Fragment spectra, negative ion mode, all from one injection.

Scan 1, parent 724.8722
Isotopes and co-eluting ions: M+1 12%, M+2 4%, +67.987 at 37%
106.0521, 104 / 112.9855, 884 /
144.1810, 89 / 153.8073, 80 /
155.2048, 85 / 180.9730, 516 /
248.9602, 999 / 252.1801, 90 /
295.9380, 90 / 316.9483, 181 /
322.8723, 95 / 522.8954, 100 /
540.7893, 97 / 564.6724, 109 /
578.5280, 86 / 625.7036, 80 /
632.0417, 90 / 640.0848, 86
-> Probably not a sample metabolite as such: salt cluster ion, C11H7O18F6Na8-. Confidence 0.87. Observed at 371 s. Energy setting: 30.

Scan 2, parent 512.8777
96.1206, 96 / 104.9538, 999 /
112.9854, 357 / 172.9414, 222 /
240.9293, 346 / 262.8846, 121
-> Likely inorganic or metal-containing ion. Confidence 0.80. The spectrum may be mixed. Observed at 371 s. Energy setting: 30.

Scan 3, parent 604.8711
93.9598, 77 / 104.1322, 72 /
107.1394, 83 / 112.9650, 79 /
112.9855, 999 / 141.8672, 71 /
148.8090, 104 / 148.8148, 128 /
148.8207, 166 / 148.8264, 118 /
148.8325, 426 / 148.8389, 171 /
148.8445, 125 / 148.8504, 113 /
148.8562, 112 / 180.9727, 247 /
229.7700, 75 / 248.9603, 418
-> Likely inorganic or metal-containing ion. Confidence 0.80. The spectrum may be mixed. Observed at 371 s. Energy setting: 30.

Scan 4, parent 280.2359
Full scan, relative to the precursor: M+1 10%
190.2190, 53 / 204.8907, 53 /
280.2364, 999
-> Tentative composition C18H31O2-. The selected precursor is its M+1 isotope peak. Observed at 372 s. Energy setting: 30.

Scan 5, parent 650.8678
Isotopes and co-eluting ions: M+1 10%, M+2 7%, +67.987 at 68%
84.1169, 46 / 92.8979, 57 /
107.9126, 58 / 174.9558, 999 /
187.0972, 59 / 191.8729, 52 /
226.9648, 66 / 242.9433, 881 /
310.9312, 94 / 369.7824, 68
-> Likely inorganic or metal-containing ion. This scan alone may not settle the call. Confidence 0.78. Observed at 374 s. Energy setting: 30.

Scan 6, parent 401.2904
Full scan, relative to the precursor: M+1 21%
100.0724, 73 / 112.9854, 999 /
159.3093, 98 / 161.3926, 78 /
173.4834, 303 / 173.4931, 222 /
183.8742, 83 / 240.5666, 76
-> Tentative composition C22H41O6-. Much of the strong signal is not assigned to this ion. Observed at 374 s. Energy setting: 30.

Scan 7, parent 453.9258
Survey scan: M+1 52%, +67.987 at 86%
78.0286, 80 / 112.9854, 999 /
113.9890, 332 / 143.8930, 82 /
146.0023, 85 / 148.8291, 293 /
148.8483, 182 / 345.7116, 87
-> Likely inorganic or metal-containing ion. Confidence 0.80. Observed at 375 s. Energy setting: 30.

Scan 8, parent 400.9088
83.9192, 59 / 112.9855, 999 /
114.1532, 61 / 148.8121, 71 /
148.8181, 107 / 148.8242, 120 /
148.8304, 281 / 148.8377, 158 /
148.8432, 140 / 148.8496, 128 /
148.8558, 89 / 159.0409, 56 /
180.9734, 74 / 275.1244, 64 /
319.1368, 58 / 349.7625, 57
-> Likely inorganic or metal-containing ion. Confidence 0.80. The spectrum may be mixed. Observed at 378 s. Energy setting: 30.

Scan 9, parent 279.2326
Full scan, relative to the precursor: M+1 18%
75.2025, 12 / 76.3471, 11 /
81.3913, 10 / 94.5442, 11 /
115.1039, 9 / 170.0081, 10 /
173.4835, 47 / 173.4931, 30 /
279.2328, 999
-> Tentative composition C18H31O2-. This scan alone may not settle the call. Observed at 378 s. Energy setting: 30.

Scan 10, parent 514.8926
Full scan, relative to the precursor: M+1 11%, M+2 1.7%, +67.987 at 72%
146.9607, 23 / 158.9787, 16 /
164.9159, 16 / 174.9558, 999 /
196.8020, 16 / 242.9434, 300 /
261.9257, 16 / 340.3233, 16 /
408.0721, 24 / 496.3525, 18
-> Likely inorganic or metal-containing ion. This scan alone may not settle the call. Confidence 0.78. Observed at 379 s. Energy setting: 30.

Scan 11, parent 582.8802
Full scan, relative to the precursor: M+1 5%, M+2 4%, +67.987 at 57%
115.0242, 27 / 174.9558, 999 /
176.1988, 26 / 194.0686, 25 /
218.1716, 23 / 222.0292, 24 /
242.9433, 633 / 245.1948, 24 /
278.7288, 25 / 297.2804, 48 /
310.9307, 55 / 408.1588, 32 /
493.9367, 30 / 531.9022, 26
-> Likely inorganic or metal-containing ion. Confidence 0.80. Observed at 379 s. Energy setting: 30.

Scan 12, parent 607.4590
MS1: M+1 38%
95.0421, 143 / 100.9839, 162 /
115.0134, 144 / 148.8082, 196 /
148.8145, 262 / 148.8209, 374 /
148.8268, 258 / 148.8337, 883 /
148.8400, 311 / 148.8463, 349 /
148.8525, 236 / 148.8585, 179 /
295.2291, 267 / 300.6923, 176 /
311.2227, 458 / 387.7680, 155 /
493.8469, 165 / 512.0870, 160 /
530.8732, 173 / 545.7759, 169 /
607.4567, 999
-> Tentative composition C36H63O7-. This scan alone may not settle the call. Much of the strong signal is not assigned to this ion. Observed at 380 s. Energy setting: 30.

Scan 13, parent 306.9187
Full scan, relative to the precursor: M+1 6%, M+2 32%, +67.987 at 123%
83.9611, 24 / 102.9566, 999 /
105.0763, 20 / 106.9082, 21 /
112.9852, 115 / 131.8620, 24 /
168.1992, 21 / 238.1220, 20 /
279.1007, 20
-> Likely inorganic or metal-containing ion. Confidence 0.65. Observed at 380 s. Energy setting: 30.

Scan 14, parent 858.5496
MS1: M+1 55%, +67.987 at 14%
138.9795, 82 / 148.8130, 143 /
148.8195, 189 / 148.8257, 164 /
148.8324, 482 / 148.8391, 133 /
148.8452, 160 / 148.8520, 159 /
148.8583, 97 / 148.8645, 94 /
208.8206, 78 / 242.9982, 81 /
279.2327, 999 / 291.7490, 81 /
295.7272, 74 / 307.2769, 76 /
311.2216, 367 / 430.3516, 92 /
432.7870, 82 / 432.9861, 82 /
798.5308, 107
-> Probably PC 36:4;O2, C44H80NO10P, as [M+HCOO]-. Confidence 0.81. Observed at 381 s. Energy setting: 30.

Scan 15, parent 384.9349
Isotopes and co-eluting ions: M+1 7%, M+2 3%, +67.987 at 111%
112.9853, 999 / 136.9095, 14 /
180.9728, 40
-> Probably not a sample metabolite as such: salt cluster ion, C6O6F9Na2-. Confidence 0.96. Observed at 382 s. Energy setting: 30.

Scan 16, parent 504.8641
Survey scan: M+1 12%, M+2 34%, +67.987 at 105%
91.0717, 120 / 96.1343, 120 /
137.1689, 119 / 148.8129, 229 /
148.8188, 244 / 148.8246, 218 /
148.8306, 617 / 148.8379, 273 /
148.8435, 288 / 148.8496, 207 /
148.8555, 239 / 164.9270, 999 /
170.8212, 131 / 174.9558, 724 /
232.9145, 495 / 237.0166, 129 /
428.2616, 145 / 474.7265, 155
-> Likely inorganic or metal-containing ion. Confidence 0.80. Observed at 383 s. Energy setting: 30.

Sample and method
Species: Helicoverpa armigera
MS platform: Thermo Fusion Tribrid Orbitrap
Study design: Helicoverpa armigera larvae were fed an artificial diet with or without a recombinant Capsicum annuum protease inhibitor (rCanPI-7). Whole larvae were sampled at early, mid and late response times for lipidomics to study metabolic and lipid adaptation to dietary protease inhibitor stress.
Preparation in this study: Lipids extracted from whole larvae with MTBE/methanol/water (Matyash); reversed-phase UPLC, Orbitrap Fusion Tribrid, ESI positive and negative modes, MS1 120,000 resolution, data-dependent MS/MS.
This injection: method: negative mode; time: early response (0.5-6 h); medium: artificial diet; material: whole larvae; treatment: artificial diet (control)
Project: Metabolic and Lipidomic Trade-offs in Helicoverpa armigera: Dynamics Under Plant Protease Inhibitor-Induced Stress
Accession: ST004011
